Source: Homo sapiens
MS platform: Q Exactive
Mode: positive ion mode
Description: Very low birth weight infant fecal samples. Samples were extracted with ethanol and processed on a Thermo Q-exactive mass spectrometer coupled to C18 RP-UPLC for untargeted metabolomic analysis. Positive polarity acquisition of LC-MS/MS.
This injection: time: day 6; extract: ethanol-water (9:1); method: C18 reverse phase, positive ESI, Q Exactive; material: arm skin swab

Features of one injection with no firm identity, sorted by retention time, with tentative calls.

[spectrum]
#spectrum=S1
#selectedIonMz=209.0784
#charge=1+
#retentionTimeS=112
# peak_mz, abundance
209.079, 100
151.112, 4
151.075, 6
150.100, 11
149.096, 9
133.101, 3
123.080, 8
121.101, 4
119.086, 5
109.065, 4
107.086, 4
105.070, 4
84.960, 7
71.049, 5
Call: Small ions: 107.086 C8H11+. No formula scored well. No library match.

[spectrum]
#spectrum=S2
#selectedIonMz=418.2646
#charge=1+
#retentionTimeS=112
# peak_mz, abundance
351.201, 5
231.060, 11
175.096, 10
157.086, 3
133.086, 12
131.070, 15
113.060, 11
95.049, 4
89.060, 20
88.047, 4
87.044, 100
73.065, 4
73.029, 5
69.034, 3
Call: Tentatively COC(O)COCCOCCOCCOCCOCCOCCOCCO or a related isomer (C17H36O10, [M+NH4]+).
Possible structures for C17H36O10 [M+NH4]+ (probability): COC(O)COCCOCCOCCOCCOCCOCCOCCO 0.17; none of these 0.83
Peaks: 351.201 C16H31O8+ (CH9NO2 lost); 175.096 C8H15O4+; 133.086 C6H13O3+; 131.070 C6H11O3+; 113.060 C6H9O2+; 89.060 C4H9O2+; 87.044 C4H7O2+; 73.029 C3H5O2+

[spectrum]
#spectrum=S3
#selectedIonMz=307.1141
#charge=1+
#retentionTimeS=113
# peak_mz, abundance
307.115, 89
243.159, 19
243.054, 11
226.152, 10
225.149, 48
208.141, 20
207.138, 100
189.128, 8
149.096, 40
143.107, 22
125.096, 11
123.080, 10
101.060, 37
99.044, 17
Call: No formula scored well. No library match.

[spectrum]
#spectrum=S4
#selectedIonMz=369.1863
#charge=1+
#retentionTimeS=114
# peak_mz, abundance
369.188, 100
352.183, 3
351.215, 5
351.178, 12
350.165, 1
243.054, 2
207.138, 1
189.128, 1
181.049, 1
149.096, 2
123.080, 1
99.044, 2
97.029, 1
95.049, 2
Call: Tentative composition C17H30NaO7+.
Peaks: 369.188 C17H30NaO7+ precursor; 351.178 C17H28NaO6+ (H2O lost); 207.138 C13H19O2+; 189.128 C13H17O+; 181.049 C9H9O4+; 149.096 C10H13O+; 123.080 C8H11O+; 99.044 C5H7O2+; 97.029 C5H5O2+; 95.049 C6H7O+

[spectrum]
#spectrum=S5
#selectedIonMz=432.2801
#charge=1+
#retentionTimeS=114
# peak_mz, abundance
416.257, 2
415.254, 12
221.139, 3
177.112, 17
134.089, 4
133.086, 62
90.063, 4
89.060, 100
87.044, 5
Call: [M+NH4]+ of C18H38O10, probably Nonaethylene glycol, OCCOCCOCCOCCOCCOCCOCCOCCOCCO. Likely class: Organooxygen compounds.
Possible structures for C18H38O10 [M+NH4]+ (probability): Nonaethylene glycol, OCCOCCOCCOCCOCCOCCOCCOCCOCCO 0.88; none of these 0.12
Peaks: 415.254 C18H39O10+ (NH3 lost); 177.112 C8H17O4+ (*CCOCCOCCOCCO); 133.086 C6H13O3+ (*CCOCCOCCO); 89.060 C4H9O2+ (*CCOCCO); 87.044 C4H7O2+

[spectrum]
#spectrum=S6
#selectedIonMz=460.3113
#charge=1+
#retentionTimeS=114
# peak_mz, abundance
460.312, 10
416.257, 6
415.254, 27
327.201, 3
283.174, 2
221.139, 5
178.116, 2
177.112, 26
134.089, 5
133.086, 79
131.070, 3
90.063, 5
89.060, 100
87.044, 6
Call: Tentatively PEG-10EO, CCOCCOCCOCCOCCOCCOCCOCCOCCOCCO (C20H42O10, [M+NH4]+). Likely class: Organooxygen compounds.
Possible structures for C20H42O10 [M+NH4]+ (probability): PEG-10EO, CCOCCOCCOCCOCCOCCOCCOCCOCCOCCO 0.55; none of these 0.45
Peaks: 460.312 C20H46NO10+ precursor; 415.254 C18H39O10+ (C2H7N lost); 221.139 C10H21O5+; 177.112 C8H17O4+; 133.086 C6H13O3+; 89.060 C4H9O2+; 87.044 C4H7O2+

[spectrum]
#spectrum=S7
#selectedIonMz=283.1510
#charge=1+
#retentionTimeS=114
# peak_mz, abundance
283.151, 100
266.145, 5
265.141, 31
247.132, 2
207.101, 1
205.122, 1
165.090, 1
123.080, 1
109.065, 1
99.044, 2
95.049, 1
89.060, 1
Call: Likely formula C13H24O5 ([M+Na]+, ion C13H24NaO5+).
Peaks: 283.151 C13H24NaO5+ precursor; 265.141 C13H22NaO4+ (H2O lost); 99.044 C5H7O2+; 95.049 C6H7O+; 89.060 C4H9O2+

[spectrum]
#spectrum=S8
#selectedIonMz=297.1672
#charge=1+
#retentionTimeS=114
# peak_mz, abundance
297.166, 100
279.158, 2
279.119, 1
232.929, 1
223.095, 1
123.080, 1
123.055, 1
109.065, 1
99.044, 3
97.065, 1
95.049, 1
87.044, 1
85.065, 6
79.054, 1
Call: Tentative composition C14H26NaO5+.
Peaks: 297.166 C14H26NaO5+ precursor; 279.158 C14H24NaO4+ (H2O lost); 223.095 C10H16NaO4+ (C4H10O lost); 123.080 C8H11O+; 109.065 C7H9O+; 99.044 C5H7O2+; 97.065 C6H9O+; 95.049 C6H7O+; 87.044 C4H7O2+; 85.065 C5H9O+; 79.054 C6H7+

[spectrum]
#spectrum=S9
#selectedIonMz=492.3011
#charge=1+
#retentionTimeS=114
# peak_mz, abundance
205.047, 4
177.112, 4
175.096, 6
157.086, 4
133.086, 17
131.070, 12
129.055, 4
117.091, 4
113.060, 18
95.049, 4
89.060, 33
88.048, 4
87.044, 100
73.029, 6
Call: Tentatively OCCOCCOCCOCCOCCOOCCOCCOCCOCCOCCO or a related isomer (C20H42O12, [M+NH4]+). Likely class: Organooxygen compounds.
Possible structures for C20H42O12 [M+NH4]+ (probability): OCCOCCOCCOCCOCCOOCCOCCOCCOCCOCCO 0.20; none of these 0.80
Peaks: 177.112 C8H17O4+; 175.096 C8H15O4+; 157.086 C8H13O3+; 133.086 C6H13O3+; 131.070 C6H11O3+; 129.055 C6H9O3+; 117.091 C6H13O2+; 113.060 C6H9O2+; 95.049 C6H7O+; 89.060 C4H9O2+; 87.044 C4H7O2+; 73.029 C3H5O2+

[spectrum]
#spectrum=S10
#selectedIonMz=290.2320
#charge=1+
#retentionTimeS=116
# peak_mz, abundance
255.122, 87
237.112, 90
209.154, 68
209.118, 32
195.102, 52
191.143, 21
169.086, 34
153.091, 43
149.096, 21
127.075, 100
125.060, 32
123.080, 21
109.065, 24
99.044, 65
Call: Tentative composition C15H32NO4+.
Peaks: 209.154 C13H21O2+ (C2H11NO2 lost); 191.143 C13H19O+ (C2H13NO3 lost); 153.091 C9H13O2+; 149.096 C10H13O+; 127.075 C7H11O2+; 125.060 C7H9O2+; 123.080 C8H11O+; 109.065 C7H9O+; 99.044 C5H7O2+

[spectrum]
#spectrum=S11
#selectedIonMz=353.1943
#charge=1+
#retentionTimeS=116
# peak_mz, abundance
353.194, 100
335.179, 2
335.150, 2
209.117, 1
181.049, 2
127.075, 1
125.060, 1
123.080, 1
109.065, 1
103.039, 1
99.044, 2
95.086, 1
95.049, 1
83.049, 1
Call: Tentative composition C17H30NaO6+. This scan alone may not settle the call.
Peaks: 353.194 C17H30NaO6+ precursor; 209.117 C12H17O3+; 181.049 C9H9O4+; 127.075 C7H11O2+; 125.060 C7H9O2+; 123.080 C8H11O+; 109.065 C7H9O+; 103.039 C4H7O3+; 99.044 C5H7O2+; 95.086 C7H11+; 95.049 C6H7O+; 83.049 C5H7O+

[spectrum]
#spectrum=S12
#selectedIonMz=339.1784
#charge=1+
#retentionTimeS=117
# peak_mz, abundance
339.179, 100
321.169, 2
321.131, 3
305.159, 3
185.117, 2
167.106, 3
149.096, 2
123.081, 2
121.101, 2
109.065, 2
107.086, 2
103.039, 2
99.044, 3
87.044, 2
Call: Tentative composition C18H27O6+. This scan alone may not settle the call.
Peaks: 339.179 C18H27O6+ precursor; 321.169 C18H25O5+ (H2O lost); 185.117 C10H17O3+; 167.106 C10H15O2+; 149.096 C10H13O+; 123.081 C8H11O+; 121.101 C9H13+; 109.065 C7H9O+; 107.086 C8H11+; 103.039 C4H7O3+; 99.044 C5H7O2+; 87.044 C4H7O2+

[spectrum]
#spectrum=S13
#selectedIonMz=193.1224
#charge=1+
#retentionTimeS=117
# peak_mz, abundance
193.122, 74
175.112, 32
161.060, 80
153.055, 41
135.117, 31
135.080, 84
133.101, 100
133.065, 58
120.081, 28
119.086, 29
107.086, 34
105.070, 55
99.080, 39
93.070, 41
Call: Precursor loses H2O to 175.112, C2H4O2 to 133.101. Small ions: 135.117 C10H15+, 133.101 C10H13+, 120.081 C8H10N+, 119.086 C9H11+, 107.086 C8H11+, 105.070 C8H9+, 93.070 C7H9+. Commonly read as 120.081 (phenylalanine immonium), though other structures fit. No formula scored well. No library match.

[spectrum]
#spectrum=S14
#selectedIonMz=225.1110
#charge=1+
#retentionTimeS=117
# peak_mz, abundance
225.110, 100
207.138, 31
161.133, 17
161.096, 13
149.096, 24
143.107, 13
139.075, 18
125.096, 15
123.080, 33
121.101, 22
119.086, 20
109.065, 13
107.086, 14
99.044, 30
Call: Precursor loses CH2O2 + H2O to 161.096. Small ions: 121.101 C9H13+, 119.086 C9H11+, 107.086 C8H11+. No formula scored well. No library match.

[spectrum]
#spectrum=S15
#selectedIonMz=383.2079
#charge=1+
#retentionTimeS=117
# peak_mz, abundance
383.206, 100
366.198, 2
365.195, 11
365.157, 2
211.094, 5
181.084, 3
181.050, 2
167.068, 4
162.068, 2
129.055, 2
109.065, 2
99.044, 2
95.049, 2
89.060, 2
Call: Ranked ion formulas (unconfirmed): C21H27N4O3+ 0.71. Top candidate: [M+H]+ of C21H26N4O3. Assuming C21H27N4O3+: assigned ions: 365.195 C21H25N4O2+, 129.055 C6H9O3+, 109.065 C7H9O+, 99.044 C5H7O2+, 95.049 C6H7O+. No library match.

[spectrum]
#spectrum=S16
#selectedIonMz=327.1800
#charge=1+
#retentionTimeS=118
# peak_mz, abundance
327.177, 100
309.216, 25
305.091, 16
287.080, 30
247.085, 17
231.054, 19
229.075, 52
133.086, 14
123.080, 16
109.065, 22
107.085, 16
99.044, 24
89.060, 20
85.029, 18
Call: Small ions: 107.085 C8H11+, 89.060 C4H9O2+, 85.029 C4H5O2+. Commonly read as 89.060 (polyethylene glycol unit), though other structures fit. No formula scored well. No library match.

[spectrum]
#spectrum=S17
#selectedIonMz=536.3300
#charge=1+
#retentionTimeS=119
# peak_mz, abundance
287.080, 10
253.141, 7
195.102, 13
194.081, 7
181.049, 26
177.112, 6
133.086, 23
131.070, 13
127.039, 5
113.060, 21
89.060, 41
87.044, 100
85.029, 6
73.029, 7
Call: Likely formula C22H46O13 ([M+NH4]+, ion C22H50NO13+). This scan alone may not settle the call.
Peaks: 195.102 C11H15O3+; 194.081 C10H12NO3+; 181.049 C9H9O4+; 177.112 C8H17O4+; 133.086 C6H13O3+; 131.070 C6H11O3+; 127.039 C6H7O3+; 113.060 C6H9O2+; 89.060 C4H9O2+; 87.044 C4H7O2+; 85.029 C4H5O2+; 73.029 C3H5O2+

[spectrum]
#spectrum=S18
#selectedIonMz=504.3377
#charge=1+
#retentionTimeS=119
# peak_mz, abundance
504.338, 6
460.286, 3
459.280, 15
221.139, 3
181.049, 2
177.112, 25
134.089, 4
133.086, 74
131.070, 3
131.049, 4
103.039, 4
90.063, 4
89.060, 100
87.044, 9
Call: Tentatively CCOCCOCCOCCOCCOCCOCCOCCOCCOCCOCCO (C22H46O11, [M+NH4]+). Likely class: Organooxygen compounds.
Possible structures for C22H46O11 [M+NH4]+ (probability): CCOCCOCCOCCOCCOCCOCCOCCOCCOCCOCCO 0.64; OCCOCCOCCOCCOCCCCOCCOCCOCCOCCOCCO 0.03; none of these 0.33
Peaks: 504.338 C22H50NO11+ precursor; 459.280 C20H43O11+ (C2H7N lost); 177.112 C8H17O4+; 133.086 C6H13O3+; 131.049 C9H7O+; 103.039 C4H7O3+; 89.060 C4H9O2+; 87.044 C4H7O2+

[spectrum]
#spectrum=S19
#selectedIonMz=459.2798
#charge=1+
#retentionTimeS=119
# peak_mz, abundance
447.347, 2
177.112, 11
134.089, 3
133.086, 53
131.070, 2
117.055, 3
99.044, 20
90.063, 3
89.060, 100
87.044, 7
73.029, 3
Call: [M+H]+ of C20H42O11, probably decaethylene glycol, OCCOCCOCCOCCOCCOCCOCCOCCOCCOCCO. Likely class: Organooxygen compounds.
Possible structures for C20H42O11 [M+H]+ (probability): decaethylene glycol, OCCOCCOCCOCCOCCOCCOCCOCCOCCOCCO 0.77; none of these 0.23
Peaks: 177.112 C8H17O4+ (*CCOCCOCCOCCO); 133.086 C6H13O3+ (*CCOCCOCCO); 99.044 C5H7O2+; 89.060 C4H9O2+ (*CCOCCO); 87.044 C4H7O2+

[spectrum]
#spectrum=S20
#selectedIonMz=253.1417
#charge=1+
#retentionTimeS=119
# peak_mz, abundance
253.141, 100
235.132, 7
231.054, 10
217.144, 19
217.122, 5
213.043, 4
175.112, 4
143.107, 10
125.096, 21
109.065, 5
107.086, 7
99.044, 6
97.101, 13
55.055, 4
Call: Precursor loses H2O to 235.132. Ranked ion formulas (unconfirmed): C14H21O4+ 0.76. Top candidate: [M+H]+ of C14H20O4. Assuming C14H21O4+: main product ions: 235.132 C14H19O3+, 217.122 C14H17O2+, 175.112 C12H15O+, 143.107 C8H15O2+, 125.096 C8H13O+, 109.065 C7H9O+, 107.086 C8H11+, 99.044 C5H7O2+, 97.101 C7H13+, 55.055 C4H7+. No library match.

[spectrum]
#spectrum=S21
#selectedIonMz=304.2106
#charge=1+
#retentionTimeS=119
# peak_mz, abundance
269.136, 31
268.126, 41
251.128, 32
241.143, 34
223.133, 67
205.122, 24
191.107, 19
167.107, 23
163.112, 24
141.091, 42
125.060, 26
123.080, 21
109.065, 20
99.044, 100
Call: Ranked ion formulas (unconfirmed): C15H30NO5+ 0.26. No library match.

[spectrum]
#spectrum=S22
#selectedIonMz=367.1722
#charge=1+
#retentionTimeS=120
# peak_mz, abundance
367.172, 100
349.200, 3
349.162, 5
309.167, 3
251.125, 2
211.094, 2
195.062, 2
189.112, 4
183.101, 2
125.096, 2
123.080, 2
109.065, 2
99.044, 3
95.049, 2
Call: Tentative composition C17H28NaO7+.
Peaks: 367.172 C17H28NaO7+ precursor; 349.162 C17H26NaO6+ (H2O lost); 309.167 C15H26NaO5+ (C2H2O2 lost); 251.125 C12H20NaO4+; 211.094 C9H16NaO4+; 195.062 C8H12NaO4+; 189.112 C9H17O4+; 183.101 C10H15O3+; 125.096 C8H13O+; 123.080 C8H11O+; 109.065 C7H9O+; 99.044 C5H7O2+; 95.049 C6H7O+

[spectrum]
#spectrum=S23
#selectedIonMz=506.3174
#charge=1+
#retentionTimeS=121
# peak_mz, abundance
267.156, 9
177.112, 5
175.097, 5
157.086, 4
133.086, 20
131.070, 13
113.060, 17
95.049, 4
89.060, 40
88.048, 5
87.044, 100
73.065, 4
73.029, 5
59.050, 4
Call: Tentative composition C21H48NO12+. Likely class: Organooxygen compounds.
Possible structures for C21H44O12 [M+NH4]+ (probability): OCCOCCOCC(COCCOCCO)(COCCOCCO)COCCOCCO 0.10; COC(O)COCCOCCOCCOCCOCCOCCOCCOCCOCCO 0.05; none of these 0.85
Peaks: 177.112 C8H17O4+; 175.097 C8H15O4+; 133.086 C6H13O3+; 131.070 C6H11O3+; 113.060 C6H9O2+; 89.060 C4H9O2+; 87.044 C4H7O2+; 73.065 C4H9O+; 73.029 C3H5O2+

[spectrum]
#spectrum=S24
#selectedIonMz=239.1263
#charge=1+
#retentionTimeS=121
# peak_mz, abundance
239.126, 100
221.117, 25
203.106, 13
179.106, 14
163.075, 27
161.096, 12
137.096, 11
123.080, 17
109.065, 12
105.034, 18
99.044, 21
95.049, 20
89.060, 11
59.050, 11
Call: Precursor loses 2 H2O to 203.106, C2H4O2 to 179.106. Ranked ion formulas (unconfirmed): C13H19O4+ 0.86. Top candidate: [M+H]+ of C13H18O4. Assuming C13H19O4+: fragment formulas: 221.117 C13H17O3+, 203.106 C13H15O2+, 179.106 C11H15O2+, 163.075 C10H11O2+, 161.096 C11H13O+, 137.096 C9H13O+, 123.080 C8H11O+, 109.065 C7H9O+, 105.034 C7H5O+, 99.044 C5H7O2+, 95.049 C6H7O+, 89.060 C4H9O2+, 59.050 C3H7O+. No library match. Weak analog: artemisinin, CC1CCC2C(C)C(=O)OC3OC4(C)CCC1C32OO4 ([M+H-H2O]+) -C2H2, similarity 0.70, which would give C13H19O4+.

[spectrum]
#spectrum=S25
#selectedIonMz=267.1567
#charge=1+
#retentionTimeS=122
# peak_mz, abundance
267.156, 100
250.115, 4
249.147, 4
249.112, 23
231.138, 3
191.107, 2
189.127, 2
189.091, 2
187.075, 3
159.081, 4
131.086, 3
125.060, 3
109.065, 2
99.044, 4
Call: Tentative composition C13H24NaO4+.

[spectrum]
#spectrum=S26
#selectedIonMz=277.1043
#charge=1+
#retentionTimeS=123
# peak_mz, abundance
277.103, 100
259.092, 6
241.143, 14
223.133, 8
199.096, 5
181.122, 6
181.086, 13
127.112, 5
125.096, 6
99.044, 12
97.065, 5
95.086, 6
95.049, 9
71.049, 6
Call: Likely formula C13H18O5 ([M+Na]+, ion C13H18NaO5+).
Peaks: 277.103 C13H18NaO5+ precursor; 259.092 C13H16NaO4+ (H2O lost); 199.096 C10H15O4+ (C3H3NaO lost); 181.122 C11H17O2+ (C2HNaO3 lost); 181.086 C10H13O3+ (C3H5NaO2 lost); 127.112 C8H15O+; 125.096 C8H13O+; 99.044 C5H7O2+; 97.065 C6H9O+; 95.086 C7H11+; 95.049 C6H7O+; 71.049 C4H7O+

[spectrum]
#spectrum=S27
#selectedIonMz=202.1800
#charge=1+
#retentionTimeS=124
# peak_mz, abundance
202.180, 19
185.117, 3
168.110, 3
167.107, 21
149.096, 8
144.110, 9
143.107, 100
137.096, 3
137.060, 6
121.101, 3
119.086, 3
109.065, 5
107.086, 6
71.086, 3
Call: Tentatively Hexanoylcholine, CCCCCC(=O)OCC[N+](C)(C)C or a related isomer (C11H24NO2, [M]+). Likely class: Organonitrogen compounds.
Possible structures for C11H24NO2 [M]+ (probability): Hexanoylcholine, CCCCCC(=O)OCC[N+](C)(C)C 0.41; none of these 0.59
Peaks: 202.180 C11H24NO2+ precursor; 143.107 C8H15O2+ (C3H9N lost); 109.065 C7H9O+ (C4H15NO lost); 107.086 C8H11+ (C3H13NO2 lost)

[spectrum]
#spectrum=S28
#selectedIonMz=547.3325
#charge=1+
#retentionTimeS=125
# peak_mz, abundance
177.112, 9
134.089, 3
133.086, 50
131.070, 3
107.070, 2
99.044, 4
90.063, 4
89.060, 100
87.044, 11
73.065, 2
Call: [M+H]+ of C24H50O13, probably dodecaethylene glycol, OCCOCCOCCOCCOCCOCCOCCOCCOCCOCCOCCOCCO. Likely class: Organooxygen compounds.
Possible structures for C24H50O13 [M+H]+ (probability): dodecaethylene glycol, OCCOCCOCCOCCOCCOCCOCCOCCOCCOCCOCCOCCO 0.84; none of these 0.16
Peaks: 177.112 C8H17O4+ (*CCOCCOCCOCCO); 133.086 C6H13O3+ (*CCOCCOCCO); 89.060 C4H9O2+ (*CCOCCO); 87.044 C4H7O2+

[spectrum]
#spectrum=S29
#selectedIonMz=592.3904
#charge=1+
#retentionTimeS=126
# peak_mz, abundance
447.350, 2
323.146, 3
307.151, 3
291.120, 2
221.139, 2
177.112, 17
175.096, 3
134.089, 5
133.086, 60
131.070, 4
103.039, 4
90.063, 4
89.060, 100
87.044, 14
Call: Likely formula C26H54O13 ([M+NH4]+, ion C26H58NO13+). Likely class: Organooxygen compounds.
Possible structures for C26H54O13 [M+NH4]+ (probability): CCOCCOCCOCCOCCOCCOCCOCCOCCOCCOCCOCCOCCO 0.43; OCCOCCOCCOCCOCCOCCCCOCCOCCOCCOCCOCCOCCO 0.05; none of these 0.52
Peaks: 177.112 C8H17O4+; 133.086 C6H13O3+; 131.070 C6H11O3+; 89.060 C4H9O2+; 87.044 C4H7O2+
